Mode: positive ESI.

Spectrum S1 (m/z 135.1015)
33-100%:
73.0652 [C4H9O+ (C2H6O2 lost)]
8-33%:
56.9654 67.0546 [C5H7+ (CH8O3 lost)] 79.0545 89.0599 [C4H9O2+ (C2H6O lost)] 91.0546 95.0493 107.0857
0-8%:
74.0686 74.9755 84.9599 93.0700 97.9914 105.0701 107.0492 109.0650 112.0285 113.0599 116.0019 124.0283
Call: Tentatively 2-(2-Ethoxyethoxy)ethanol, CCOCCOCCO (C6H14O3, [M+H]+). It comes off at 1.0 min.
Structure candidates for C6H14O3 [M+H]+, most likely first: 53% 2-(2-Ethoxyethoxy)ethanol, CCOCCOCCO; 4% 2-(1-ethoxyethoxy)ethanol, CCOC(C)OCCO; 43% not listed

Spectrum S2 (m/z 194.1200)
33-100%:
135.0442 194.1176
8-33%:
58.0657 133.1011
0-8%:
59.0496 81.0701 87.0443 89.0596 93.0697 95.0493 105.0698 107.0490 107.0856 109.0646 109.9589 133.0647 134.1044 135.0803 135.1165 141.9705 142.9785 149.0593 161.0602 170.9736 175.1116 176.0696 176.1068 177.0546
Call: By mass alone: 89.0596 C4H9O2+, 58.0657 C3H8N+. No confident formula. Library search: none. It comes off at 1.1 min.

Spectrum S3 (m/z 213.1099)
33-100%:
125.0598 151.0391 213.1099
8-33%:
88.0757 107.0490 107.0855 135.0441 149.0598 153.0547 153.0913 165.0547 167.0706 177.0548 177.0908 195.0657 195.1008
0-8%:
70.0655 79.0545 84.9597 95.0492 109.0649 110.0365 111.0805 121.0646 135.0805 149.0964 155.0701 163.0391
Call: By mass alone: 88.0757 C4H10NO+, 70.0655 C4H8N+. No confident formula. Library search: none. It comes off at 1.1 min.

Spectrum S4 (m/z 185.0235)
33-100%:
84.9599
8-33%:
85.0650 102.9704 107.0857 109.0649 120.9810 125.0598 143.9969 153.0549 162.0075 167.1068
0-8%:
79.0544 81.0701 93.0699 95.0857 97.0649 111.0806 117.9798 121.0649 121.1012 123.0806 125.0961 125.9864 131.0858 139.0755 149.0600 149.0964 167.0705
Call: Probably not a sample metabolite as such: calcium adduct ion, CaC6H8N3Na+. It comes off at 1.2 min.

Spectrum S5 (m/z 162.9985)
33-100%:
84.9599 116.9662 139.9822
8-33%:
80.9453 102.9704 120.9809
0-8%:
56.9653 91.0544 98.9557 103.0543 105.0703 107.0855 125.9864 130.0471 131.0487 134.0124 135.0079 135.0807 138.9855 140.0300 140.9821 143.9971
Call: Reads as inorganic or metal-containing ion. A better scan would help confirm this. It comes off at 1.1 min.

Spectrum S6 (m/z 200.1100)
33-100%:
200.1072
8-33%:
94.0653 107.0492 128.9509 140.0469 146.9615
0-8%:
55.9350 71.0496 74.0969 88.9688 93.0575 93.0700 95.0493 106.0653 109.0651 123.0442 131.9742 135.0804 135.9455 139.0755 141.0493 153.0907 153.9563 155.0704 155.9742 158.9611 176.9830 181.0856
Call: Likely formula C13H13NO ([M+H]+, ion C13H14NO+). It comes off at 1.0 min.

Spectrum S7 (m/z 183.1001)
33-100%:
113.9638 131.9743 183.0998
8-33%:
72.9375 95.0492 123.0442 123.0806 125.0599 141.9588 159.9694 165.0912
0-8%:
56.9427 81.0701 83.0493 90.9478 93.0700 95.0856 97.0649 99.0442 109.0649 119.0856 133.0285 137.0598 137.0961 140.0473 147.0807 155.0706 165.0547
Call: By mass alone: 155.0706 C8H11O3+, 125.0599 C7H9O2+, 99.0442 C5H7O2+, 95.0856 C7H11+. No confident formula. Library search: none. It comes off at 1.1 min.

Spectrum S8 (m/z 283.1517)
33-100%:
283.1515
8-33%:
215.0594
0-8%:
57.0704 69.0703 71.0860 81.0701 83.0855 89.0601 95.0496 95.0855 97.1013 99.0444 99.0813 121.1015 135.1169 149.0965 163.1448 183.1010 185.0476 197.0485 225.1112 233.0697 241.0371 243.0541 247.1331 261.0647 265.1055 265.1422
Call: Likely formula C13H24O5 ([M+Na]+, ion C13H24NaO5+). It comes off at 1.2 min.

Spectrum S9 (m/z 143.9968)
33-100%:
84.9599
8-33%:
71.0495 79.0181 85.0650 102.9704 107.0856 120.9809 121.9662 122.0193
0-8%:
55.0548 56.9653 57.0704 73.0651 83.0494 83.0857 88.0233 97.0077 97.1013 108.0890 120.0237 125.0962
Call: Reads as inorganic or metal-containing ion. It comes off at 1.1 min.

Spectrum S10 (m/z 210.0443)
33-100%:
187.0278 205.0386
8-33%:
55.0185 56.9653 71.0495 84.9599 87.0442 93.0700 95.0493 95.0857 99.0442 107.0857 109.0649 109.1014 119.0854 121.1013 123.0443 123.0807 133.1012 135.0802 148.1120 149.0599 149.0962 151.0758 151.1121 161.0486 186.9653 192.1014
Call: Probably not a sample metabolite as such: calcium adduct ion, CaC8H12NO3+. It comes off at 1.1 min.

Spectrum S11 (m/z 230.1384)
33-100%:
72.0812 84.0447 85.0650 [C5H9O+] 93.0701 [C7H9+] 97.0648 [C6H9O+] 99.0441 [C5H7O2+] 107.0857 [C8H11+] 113.0597 [C6H9O2+] 118.0864 133.1013 167.1071 [C10H15O2+ (CH5NO2 lost)] 175.1114 183.1131 193.1223
8-33%:
81.0702 [C6H9+] 95.0492 [C6H7O+] 95.0856 [C7H11+] 105.0700 [C8H9+] 111.0804 [C7H11O+] 116.0711 121.1013 123.0801 135.0803 [C9H11O+ (C2H9NO3 lost)] 139.0759 [C8H11O2+ (C3H9NO2 lost)] 149.0971 [C10H13O+ (CH7NO3 lost)] 153.0914 [C9H13O2+ (C2H7NO2 lost)] 167.0711 [C9H11O3+ (C2H9NO lost)] 194.1253
Call: Ion formula probably C11H20NO4+. It comes off at 1.0 min.

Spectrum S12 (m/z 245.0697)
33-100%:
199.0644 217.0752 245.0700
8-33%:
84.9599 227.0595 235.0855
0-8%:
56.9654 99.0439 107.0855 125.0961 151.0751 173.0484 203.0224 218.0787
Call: Reads as metal adduct ion. It comes off at 1.0 min.

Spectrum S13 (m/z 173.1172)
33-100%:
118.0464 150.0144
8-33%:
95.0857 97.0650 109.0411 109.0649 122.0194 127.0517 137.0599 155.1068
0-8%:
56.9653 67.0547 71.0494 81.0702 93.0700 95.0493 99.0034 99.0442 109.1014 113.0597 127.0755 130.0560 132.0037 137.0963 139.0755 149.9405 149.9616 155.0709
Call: Likely formula C9H16O3 ([M+H]+, ion C9H17O3+). Some main peaks are unassigned, so the spectrum may be mixed. It comes off at 1.0 min.

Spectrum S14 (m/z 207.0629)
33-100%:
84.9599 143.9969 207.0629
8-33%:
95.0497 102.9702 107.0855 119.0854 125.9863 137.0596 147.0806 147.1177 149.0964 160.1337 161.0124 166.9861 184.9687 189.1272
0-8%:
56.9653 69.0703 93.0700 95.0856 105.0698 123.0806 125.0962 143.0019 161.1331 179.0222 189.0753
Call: Composition C9H12NaO4+; not identified further. Another ion of the same compound would help confirm this. Some main peaks are unassigned, so the spectrum may be mixed. It comes off at 1.0 min.

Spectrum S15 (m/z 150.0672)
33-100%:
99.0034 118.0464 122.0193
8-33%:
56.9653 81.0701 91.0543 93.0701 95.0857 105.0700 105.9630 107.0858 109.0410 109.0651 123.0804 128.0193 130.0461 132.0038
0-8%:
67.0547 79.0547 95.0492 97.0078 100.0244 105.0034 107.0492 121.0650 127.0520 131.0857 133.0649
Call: Ion formula probably C7H8N3O+. Possibly formed in the source. Some main peaks are unassigned, so the spectrum may be mixed. It comes off at 1.0 min.

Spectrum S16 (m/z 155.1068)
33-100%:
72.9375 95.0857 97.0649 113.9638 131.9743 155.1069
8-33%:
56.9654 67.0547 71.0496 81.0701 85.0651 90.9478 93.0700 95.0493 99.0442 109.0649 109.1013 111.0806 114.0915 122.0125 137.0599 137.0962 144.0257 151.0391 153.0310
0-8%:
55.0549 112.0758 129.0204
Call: Likely formula C9H14O2 ([M+H]+, ion C9H15O2+). Some main peaks are unassigned, so the spectrum may be mixed. It comes off at 1.0 min.

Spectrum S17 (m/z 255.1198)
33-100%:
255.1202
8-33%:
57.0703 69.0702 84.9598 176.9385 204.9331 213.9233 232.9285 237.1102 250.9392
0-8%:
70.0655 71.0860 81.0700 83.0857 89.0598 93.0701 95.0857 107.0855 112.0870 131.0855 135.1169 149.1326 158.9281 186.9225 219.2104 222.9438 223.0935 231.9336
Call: Mass differences fit H2O to 237.1102, CH4O to 223.0935. By mass alone: 131.0855 C10H11+, 112.0870 C5H10N3+, 95.0857 C7H11+, 93.0701 C7H9+, 89.0598 C4H9O2+, 83.0857 C6H11+, 81.0700 C6H9+, 71.0860 C5H11+, 69.0702 C5H9+, 57.0703 C4H9+. Commonly read as 89.0598 (polyethylene glycol unit), though other structures fit. No confident formula. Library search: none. It comes off at 1.1 min.

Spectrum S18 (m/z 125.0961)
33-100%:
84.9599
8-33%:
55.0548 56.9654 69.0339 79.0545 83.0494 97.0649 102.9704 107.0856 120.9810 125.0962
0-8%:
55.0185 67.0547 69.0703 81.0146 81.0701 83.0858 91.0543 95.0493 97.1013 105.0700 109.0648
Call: Ion formula probably C8H13O+. Possibly formed in the source. Some main peaks are unassigned, so the spectrum may be mixed. It comes off at 1.0 min.

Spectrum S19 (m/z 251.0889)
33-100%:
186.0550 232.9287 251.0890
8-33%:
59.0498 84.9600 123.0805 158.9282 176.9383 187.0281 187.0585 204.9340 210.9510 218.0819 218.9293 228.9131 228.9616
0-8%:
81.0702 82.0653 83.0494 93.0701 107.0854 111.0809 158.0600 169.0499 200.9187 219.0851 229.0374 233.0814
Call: By mass alone: 111.0809 C7H11O+, 107.0854 C8H11+, 93.0701 C7H9+, 83.0494 C5H7O+, 82.0653 C5H8N+, 81.0702 C6H9+, 59.0498 C3H7O+. No confident formula. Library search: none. It comes off at 1.2 min.

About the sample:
Organism or sample type: Homo sapiens
Acquired on: Q Exactive
Method: C18 positive ESI, Q Exactive
Material: arm skin
Clinical group: healthy
Extract: ethanol-water (9:1)
Dataset: Amerindians UrbanizationGradient
Tags: feces, urine, skin, urban
Repository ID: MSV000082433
